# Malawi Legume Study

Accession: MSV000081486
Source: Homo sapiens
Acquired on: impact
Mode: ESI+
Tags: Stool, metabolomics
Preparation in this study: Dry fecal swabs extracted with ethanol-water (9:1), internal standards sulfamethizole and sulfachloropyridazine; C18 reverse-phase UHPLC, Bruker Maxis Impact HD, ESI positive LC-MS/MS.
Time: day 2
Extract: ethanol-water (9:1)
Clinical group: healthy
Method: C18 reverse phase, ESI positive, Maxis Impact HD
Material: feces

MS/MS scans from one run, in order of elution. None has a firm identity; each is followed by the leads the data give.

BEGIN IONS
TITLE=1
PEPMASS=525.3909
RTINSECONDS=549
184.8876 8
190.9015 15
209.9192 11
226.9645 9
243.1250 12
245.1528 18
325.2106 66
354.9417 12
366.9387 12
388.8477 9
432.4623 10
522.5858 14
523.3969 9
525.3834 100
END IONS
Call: No confident match or formula.

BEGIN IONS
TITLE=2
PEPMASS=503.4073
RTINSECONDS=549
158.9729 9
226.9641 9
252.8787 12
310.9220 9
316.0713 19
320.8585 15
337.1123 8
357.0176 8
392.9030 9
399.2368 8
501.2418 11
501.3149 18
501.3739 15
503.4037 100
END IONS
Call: The ion is C30H56NaO4+. Another ion of the same compound would help confirm this.

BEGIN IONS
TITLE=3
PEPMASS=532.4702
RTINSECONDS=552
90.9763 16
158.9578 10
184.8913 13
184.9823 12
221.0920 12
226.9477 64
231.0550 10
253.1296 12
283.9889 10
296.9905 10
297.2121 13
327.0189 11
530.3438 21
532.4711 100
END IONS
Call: The ion is C32H63NNaO3+. Another ion of the same compound would help confirm this.

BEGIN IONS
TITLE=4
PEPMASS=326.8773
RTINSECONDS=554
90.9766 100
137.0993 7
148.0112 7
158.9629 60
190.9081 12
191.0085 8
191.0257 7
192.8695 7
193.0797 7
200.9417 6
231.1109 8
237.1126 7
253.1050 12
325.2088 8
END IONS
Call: Reads as salt cluster ion (C2H4O4Cl2F3Na3K+). This scan alone may not settle the call.

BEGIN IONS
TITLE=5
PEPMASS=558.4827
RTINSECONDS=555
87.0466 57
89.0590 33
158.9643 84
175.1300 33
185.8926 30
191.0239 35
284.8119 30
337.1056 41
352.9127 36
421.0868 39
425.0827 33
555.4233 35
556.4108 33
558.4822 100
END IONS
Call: The ion is C34H65NNaO3+. Another ion of the same compound would help confirm this. Some main peaks are unassigned, so the spectrum may be mixed.

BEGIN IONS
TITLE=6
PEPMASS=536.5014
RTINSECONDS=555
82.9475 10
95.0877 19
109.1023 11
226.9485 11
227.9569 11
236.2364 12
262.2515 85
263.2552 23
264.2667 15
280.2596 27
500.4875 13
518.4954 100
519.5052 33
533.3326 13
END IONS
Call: Assigned ions: 518.4954 C34H64NO2+, 280.2596 C18H34NO+, 264.2667 C18H34N+, 262.2515 C18H32N+. C34H66NO3+; most likely C34H65NO3 as [M+H]+. No structure assigned.

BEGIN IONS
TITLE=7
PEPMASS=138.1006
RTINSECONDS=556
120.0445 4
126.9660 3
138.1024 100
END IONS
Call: Tentative composition C7H12N3+.

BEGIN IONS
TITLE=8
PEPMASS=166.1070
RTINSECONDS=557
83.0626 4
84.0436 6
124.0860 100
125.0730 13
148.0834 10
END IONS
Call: Tentative composition C7H12N5+. This scan alone may not settle the call.
Ranked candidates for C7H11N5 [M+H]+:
  2-(4,6-dimethylpyrimidin-2-yl)guanidine, Cc1cc(C)nc(N=C(N)N)n1 13%
  2-(2,6-dimethylpyrimidin-4-yl)guanidine, Cc1cc(N=C(N)N)nc(C)n1 5%
  none of these 82%

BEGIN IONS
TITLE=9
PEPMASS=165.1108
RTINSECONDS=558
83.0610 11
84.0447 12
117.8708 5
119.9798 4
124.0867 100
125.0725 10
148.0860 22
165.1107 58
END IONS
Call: Small ions: 83.0610 C4H7N2+.

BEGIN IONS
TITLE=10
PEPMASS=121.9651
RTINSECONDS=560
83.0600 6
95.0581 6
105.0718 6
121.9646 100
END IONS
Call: Likely inorganic or metal-containing ion. This scan alone may not settle the call.

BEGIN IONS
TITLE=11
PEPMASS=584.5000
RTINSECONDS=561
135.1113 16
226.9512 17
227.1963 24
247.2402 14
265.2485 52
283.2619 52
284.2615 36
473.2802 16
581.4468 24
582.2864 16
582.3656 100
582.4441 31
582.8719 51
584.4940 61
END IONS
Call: Tentative composition C36H67NNaO3+. Another ion of the same compound would help confirm this. Some main peaks are unassigned, so the spectrum may be mixed.

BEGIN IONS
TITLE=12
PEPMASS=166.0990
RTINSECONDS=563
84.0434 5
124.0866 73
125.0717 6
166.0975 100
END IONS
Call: Fragment formulas: 125.0717 C6H9N2O+, 124.0866 C6H10N3+, 84.0434 C4H6NO+. C8H12N3O+; most likely C8H11N3O as [M+H]+. No structure assigned.
Ranked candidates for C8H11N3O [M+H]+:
  N-(2,4-diaminophenyl)acetamide, CC(=O)Nc1ccc(N)cc1N 6%
  CC(=O)Nc1ccc(C)c(N)n1 (in silico) 5%
  CC(=O)Nc1nc(N)ccc1C (in silico) 4%
  CC(=O)Nc1cc(C)cc(N)n1 (in silico) 4%
  none of these 81%

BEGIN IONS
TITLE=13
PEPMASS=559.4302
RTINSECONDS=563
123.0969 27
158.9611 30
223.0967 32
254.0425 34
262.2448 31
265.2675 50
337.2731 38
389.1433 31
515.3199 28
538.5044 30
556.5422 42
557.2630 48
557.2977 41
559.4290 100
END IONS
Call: Tentative composition C35H59O5+. This scan alone may not settle the call.

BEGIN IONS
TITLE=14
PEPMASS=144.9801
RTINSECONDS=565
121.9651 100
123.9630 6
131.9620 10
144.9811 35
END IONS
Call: Likely inorganic or metal-containing ion. This scan alone may not settle the call.

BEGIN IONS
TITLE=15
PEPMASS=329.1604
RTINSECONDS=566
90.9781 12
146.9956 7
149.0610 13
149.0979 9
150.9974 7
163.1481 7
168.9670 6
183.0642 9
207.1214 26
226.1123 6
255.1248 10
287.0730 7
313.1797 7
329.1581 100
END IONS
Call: Losses from the precursor: C6H12O6 to 149.0979. Small ions: 163.1481 C12H19+.
